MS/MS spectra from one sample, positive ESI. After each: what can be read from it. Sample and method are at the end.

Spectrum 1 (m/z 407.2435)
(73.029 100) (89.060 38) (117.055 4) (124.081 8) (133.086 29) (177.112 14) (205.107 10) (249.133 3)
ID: Low-mass fragments fit 133.086 C6H13O3+, 89.060 C4H9O2+, 73.029 C3H5O2+. No confident formula. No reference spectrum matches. Elutes at 558 s.

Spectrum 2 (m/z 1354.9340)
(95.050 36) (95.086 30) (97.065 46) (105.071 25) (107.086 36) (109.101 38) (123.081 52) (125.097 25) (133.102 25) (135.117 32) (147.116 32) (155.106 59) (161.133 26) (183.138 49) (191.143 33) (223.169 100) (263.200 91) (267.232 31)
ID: Low-mass fragments fit 161.133 C12H17+, 135.117 C10H15+, 133.102 C10H13+, 125.097 C8H13O+, 123.081 C8H11O+, 109.101 C8H13+, 107.086 C8H11+, 105.071 C8H9+, 97.065 C6H9O+, 95.086 C7H11+, 95.050 C6H7O+. No confident formula. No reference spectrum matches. Elutes at 557 s.

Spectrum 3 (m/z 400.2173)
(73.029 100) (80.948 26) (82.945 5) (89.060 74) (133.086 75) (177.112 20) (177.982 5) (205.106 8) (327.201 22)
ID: Low-mass fragments fit 89.060 C4H9O2+, 73.029 C3H5O2+. No confident formula. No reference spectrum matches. Elutes at 530 s.

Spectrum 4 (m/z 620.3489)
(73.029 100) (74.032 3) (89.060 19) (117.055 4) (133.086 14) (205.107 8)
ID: Low-mass fragments fit 89.060 C4H9O2+, 73.029 C3H5O2+. No confident formula. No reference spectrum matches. Elutes at 553 s.

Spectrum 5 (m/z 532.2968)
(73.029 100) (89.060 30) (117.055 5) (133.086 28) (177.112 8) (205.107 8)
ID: Low-mass fragments fit 133.086 C6H13O3+, 117.055 C5H9O3+, 89.060 C4H9O2+, 73.029 C3H5O2+. No confident formula. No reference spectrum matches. Elutes at 540 s.

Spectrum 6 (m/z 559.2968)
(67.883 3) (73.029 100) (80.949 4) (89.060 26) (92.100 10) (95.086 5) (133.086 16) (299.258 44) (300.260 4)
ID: Low-mass fragments fit 89.060 C4H9O2+, 73.029 C3H5O2+. No confident formula. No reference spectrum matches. Elutes at 547 s.

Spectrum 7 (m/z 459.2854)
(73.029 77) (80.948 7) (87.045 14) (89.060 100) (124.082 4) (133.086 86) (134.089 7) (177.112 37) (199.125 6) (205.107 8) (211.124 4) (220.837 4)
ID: Low-mass fragments fit 89.060 C4H9O2+, 87.045 C4H7O2+, 73.029 C3H5O2+. No confident formula. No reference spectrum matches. Elutes at 521 s.

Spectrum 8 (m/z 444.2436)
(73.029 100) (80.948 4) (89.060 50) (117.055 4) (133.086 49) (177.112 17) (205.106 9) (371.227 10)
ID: Low-mass fragments fit 89.060 C4H9O2+, 73.029 C3H5O2+. No confident formula. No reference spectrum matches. Elutes at 525 s.

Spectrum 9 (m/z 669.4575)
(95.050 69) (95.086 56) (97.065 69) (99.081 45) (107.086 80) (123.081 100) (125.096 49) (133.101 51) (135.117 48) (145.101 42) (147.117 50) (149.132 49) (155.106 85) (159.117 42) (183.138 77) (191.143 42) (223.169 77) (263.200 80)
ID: Low-mass fragments fit 159.117 C12H15+, 149.132 C11H17+, 145.101 C11H13+, 135.117 C10H15+, 133.101 C10H13+, 123.081 C8H11O+, 107.086 C8H11+, 99.081 C6H11O+, 97.065 C6H9O+, 95.086 C7H11+, 95.050 C6H7O+. No confident formula. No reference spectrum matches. Elutes at 553 s.

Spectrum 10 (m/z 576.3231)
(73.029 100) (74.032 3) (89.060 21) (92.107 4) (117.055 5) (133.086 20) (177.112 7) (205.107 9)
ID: Low-mass fragments fit 89.060 C4H9O2+, 73.029 C3H5O2+. No confident formula. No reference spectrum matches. Elutes at 540 s.

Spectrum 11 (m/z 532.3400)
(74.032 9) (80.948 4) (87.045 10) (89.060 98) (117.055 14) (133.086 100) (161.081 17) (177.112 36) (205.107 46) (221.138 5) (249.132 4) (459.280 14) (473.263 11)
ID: Low-mass fragments fit 117.055 C5H9O3+, 89.060 C4H9O2+, 87.045 C4H7O2+. No confident formula. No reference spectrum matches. Elutes at 538 s.

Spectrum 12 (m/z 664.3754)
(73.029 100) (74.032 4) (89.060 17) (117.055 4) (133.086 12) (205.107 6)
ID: Low-mass fragments fit 89.060 C4H9O2+, 73.029 C3H5O2+. No confident formula. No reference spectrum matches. Elutes at 551 s.

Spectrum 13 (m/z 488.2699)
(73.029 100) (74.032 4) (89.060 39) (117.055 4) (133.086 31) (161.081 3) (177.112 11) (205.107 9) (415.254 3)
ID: Low-mass fragments fit 89.060 C4H9O2+, 73.029 C3H5O2+. No confident formula. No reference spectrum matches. Elutes at 531 s.

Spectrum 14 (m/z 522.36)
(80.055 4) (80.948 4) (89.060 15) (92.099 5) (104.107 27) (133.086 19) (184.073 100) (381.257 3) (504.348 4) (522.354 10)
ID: Low-mass fragments fit 104.107 C5H14NO+, 89.060 C4H9O2+. No confident formula. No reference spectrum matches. Elutes at 523 s.

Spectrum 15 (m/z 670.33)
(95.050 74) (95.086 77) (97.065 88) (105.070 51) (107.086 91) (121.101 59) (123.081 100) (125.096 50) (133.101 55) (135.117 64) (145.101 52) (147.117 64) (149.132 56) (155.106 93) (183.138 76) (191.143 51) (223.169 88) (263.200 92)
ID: Low-mass fragments fit 149.132 C11H17+, 147.117 C11H15+, 145.101 C11H13+, 135.117 C10H15+, 133.101 C10H13+, 123.081 C8H11O+, 121.101 C9H13+, 107.086 C8H11+, 105.070 C8H9+, 97.065 C6H9O+, 95.086 C7H11+, 95.050 C6H7O+. No confident formula. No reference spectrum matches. Elutes at 557 s.

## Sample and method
Organism: Theonella swinhoei
Acquired on: Q Exactive
Preparation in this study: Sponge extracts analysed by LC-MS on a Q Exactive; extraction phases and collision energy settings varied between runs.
Dataset: Theonella swinhoei (white chemotype)
